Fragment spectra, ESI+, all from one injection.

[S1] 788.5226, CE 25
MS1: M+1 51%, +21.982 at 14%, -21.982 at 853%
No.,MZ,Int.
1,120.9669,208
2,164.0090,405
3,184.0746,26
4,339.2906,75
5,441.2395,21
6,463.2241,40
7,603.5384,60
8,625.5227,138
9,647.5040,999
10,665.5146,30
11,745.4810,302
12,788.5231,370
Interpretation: Tentative composition C43H76NNaO8P+. Retention time: 9.5 min.

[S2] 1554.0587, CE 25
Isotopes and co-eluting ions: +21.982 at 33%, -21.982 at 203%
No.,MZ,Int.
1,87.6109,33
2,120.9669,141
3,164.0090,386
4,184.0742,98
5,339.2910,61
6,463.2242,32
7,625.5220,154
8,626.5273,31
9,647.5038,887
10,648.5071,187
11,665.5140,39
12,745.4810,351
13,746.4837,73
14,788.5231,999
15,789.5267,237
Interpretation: Tentative composition C86H152N2NaO16P2+. This ion alone may not settle the call. Much of the strong signal is not assigned to this ion. Retention time: 9.5 min.

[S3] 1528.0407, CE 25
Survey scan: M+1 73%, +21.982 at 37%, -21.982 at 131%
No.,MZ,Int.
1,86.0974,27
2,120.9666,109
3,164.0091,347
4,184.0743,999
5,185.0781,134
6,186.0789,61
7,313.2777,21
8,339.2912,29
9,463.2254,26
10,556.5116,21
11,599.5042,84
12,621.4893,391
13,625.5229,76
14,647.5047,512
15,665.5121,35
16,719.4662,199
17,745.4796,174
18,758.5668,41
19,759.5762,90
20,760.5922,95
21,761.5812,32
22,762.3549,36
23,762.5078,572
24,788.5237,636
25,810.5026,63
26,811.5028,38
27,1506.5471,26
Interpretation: Tentative composition C86H149N2O16P2+. This ion alone may not settle the call. Much of the strong signal is not assigned to this ion. Retention time: 9.5 min.

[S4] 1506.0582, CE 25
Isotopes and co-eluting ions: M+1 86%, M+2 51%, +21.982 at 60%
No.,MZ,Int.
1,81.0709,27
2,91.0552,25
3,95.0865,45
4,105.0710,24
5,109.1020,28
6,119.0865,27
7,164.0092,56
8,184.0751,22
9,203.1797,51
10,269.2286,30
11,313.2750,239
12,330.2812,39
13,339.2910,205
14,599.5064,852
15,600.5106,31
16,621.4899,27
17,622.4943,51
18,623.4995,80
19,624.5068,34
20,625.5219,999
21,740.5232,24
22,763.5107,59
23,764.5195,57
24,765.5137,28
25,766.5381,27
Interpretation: Ion formula C82H152N2NaO16P2+; adduct and structure open. This ion alone may not settle the call. Much of the strong signal is not assigned to this ion. Retention time: 9.4 min.

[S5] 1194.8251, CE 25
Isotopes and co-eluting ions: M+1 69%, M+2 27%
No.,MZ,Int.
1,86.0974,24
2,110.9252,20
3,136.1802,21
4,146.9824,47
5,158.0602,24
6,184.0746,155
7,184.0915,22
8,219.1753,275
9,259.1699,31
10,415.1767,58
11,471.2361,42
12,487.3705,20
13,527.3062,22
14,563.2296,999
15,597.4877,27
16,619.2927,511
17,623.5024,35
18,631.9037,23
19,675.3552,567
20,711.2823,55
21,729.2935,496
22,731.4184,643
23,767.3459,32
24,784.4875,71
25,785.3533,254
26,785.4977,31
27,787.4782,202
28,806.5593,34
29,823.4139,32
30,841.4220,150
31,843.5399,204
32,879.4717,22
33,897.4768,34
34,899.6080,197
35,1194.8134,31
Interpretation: Tentative composition C73H112NO12+. Retention time: 9.4 min.

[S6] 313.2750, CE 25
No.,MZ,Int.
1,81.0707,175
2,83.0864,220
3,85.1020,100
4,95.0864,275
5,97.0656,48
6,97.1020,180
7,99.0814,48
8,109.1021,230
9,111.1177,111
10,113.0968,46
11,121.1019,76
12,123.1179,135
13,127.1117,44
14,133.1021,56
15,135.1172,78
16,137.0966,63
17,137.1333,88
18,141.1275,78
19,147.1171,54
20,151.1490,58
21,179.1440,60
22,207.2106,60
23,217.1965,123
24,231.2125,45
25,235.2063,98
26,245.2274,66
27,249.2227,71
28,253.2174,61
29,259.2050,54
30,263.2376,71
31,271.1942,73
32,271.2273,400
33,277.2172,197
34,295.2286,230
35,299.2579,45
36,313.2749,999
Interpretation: Ion formula C19H37O3+; adduct and structure open. Possibly formed in the source. Retention time: 9.4 min.
Peak assignments: m/z 313.2749 C19H37O3+ precursor; m/z 253.2174 C16H29O2+ (loss of C3H8O); m/z 249.2227 C17H29O+ (loss of C2H8O2); m/z 245.2274 C18H29+ (loss of CH8O3); m/z 231.2125 C17H27+ (loss of C2H10O3); m/z 217.1965 C16H25+ (loss of C3H12O3); m/z 151.1490 C11H19+ (loss of C8H18O3); m/z 147.1171 C11H15+ (loss of C8H22O3); m/z 137.1333 C10H17+ (loss of C9H20O3); m/z 137.0966 C9H13O+ (loss of C10H24O2); m/z 135.1172 C10H15+ (loss of C9H22O3); m/z 133.1021 C10H13+ (loss of C9H24O3); m/z 123.1179 C9H15+ (loss of C10H22O3); m/z 121.1019 C9H13+ (loss of C10H24O3); m/z 113.0968 C7H13O+; m/z 111.1177 C8H15+; m/z 109.1021 C8H13+; m/z 99.0814 C6H11O+; m/z 97.1020 C7H13+; m/z 97.0656 C6H9O+; m/z 95.0864 C7H11+; m/z 85.1020 C6H13+; m/z 83.0864 C6H11+; m/z 81.0707 C6H9+

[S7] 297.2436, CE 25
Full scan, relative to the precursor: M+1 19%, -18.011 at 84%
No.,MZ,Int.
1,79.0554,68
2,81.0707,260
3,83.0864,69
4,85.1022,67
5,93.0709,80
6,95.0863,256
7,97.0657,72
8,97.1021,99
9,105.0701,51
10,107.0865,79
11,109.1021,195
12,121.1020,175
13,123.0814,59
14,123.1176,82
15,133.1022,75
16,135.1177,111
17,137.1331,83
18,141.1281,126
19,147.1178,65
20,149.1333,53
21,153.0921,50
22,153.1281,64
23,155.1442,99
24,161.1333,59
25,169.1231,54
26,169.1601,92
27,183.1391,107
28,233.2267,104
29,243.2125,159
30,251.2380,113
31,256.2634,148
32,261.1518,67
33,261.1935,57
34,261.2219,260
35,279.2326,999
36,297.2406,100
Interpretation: Ion formula C18H33O3+; adduct and structure open. Retention time: 9.4 min.

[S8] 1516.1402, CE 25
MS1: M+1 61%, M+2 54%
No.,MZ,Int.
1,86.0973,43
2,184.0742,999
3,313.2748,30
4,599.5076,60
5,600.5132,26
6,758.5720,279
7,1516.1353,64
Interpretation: [2M+H]+ of PC 34:2, C42H80NO8P. This ion alone may not settle the call. Retention time: 9.4 min.
Peak assignments: m/z 1516.1353 C84H161N2O16P2+ precursor; m/z 184.0742 C5H15NO4P+; m/z 86.0973 C5H12N+

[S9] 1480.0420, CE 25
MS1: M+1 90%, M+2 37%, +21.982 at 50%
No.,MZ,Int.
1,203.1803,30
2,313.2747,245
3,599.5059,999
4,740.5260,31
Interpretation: Ion formula C82H149N2O16P2+; adduct and structure open. This ion alone may not settle the call. Much of the strong signal is not assigned to this ion. Retention time: 9.4 min.

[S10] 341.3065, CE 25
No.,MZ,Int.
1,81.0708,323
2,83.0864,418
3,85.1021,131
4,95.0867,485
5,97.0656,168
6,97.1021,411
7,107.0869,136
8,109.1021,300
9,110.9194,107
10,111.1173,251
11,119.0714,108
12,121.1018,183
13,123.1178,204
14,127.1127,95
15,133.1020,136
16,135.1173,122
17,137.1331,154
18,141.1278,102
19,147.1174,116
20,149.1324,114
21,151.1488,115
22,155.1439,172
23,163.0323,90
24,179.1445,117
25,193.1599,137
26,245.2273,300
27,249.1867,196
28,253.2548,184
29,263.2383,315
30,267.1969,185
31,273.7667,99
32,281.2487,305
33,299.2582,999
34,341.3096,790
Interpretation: Likely formula C21H40O3 ([M+H]+, ion C21H41O3+). Retention time: 9.4 min.
Peak assignments: m/z 341.3096 C21H41O3+ precursor; m/z 281.2487 C18H33O2+ (loss of C3H8O); m/z 263.2383 C18H31O+ (loss of C3H10O2); m/z 253.2548 C17H33O+ (loss of C4H8O2); m/z 179.1445 C12H19O+ (loss of C9H22O2); m/z 155.1439 C10H19O+ (loss of C11H22O2); m/z 151.1488 C11H19+ (loss of C10H22O3); m/z 147.1174 C11H15+ (loss of C10H26O3); m/z 141.1278 C9H17O+; m/z 137.1331 C10H17+; m/z 135.1173 C10H15+; m/z 133.1020 C10H13+; m/z 127.1127 C8H15O+; m/z 123.1178 C9H15+; m/z 121.1018 C9H13+; m/z 119.0714 C5H11O3+; m/z 111.1173 C8H15+; m/z 109.1021 C8H13+; m/z 107.0869 C8H11+; m/z 97.1021 C7H13+; m/z 97.0656 C6H9O+; m/z 95.0867 C7H11+; m/z 85.1021 C6H13+; m/z 83.0864 C6H11+; m/z 81.0708 C6H9+

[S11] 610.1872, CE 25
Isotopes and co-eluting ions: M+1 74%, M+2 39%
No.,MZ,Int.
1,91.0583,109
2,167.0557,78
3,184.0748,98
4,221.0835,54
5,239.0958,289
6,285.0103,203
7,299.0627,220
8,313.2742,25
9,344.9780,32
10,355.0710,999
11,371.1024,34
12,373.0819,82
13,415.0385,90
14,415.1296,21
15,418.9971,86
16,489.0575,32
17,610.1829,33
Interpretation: Likely siloxane background ion. Retention time: 9.4 min.

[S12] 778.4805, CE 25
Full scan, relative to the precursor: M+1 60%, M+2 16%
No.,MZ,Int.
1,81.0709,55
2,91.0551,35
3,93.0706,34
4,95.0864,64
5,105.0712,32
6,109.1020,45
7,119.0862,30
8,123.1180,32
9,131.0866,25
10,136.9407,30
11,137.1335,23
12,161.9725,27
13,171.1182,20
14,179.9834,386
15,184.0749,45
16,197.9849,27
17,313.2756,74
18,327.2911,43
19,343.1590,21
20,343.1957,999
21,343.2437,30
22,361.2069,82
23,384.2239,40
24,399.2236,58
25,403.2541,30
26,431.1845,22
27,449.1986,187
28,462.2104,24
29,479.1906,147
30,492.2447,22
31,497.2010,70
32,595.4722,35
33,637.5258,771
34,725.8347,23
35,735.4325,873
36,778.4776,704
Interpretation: Small ions: 95.0864 C7H11+, 81.0709 C6H9+. No confident formula. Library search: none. Retention time: 9.4 min.

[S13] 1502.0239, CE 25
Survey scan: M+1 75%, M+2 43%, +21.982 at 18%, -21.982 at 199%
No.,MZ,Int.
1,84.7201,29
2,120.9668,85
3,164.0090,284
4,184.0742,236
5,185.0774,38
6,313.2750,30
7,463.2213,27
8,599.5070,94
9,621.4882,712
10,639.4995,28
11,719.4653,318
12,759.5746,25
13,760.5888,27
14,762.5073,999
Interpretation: Ion formula C82H148N2NaO16P2+; adduct and structure open. This ion alone may not settle the call. Much of the strong signal is not assigned to this ion. Retention time: 9.4 min.

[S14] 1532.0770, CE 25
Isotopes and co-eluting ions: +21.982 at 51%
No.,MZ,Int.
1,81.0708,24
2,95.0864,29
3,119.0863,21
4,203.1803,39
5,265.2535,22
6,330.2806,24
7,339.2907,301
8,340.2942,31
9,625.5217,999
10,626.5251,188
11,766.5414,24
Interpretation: Ion formula C86H153N2O16P2+; adduct and structure open. This ion alone may not settle the call. Much of the strong signal is not assigned to this ion. Retention time: 9.5 min.

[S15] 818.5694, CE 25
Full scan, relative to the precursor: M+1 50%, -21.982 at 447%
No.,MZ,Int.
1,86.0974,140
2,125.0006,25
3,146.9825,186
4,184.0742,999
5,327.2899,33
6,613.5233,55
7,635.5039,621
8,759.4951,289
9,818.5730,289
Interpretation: Tentative composition C45H82NNaO8P+. Likely class: Glycerophospholipids. Retention time: 9.4 min.
Peak assignments: m/z 818.5730 C45H82NNaO8P+ precursor; m/z 146.9825 C2H5NaO4P+; m/z 86.0974 C5H12N+

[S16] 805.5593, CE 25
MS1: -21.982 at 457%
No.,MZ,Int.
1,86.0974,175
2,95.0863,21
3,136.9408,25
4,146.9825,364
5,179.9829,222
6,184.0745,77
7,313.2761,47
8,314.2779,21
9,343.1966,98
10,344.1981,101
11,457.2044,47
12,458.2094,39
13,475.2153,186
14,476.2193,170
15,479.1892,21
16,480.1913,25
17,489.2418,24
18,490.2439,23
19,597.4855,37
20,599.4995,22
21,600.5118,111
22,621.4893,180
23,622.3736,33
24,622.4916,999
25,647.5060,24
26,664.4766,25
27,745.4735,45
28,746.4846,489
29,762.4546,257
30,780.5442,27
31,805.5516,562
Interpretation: Probably PC 36:4, C44H80NO8P, as [M+Na]+. The selected precursor is its M+1 isotope peak. Retention time: 9.4 min.

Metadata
Source: Mus musculus
MS platform: Thermo Q Exactive Plus Orbitrap
Method: positive mode, reversed phase C18
Genotype: wild type
Time: 16 weeks
Material: liver
Treatment: high-fat diet
Run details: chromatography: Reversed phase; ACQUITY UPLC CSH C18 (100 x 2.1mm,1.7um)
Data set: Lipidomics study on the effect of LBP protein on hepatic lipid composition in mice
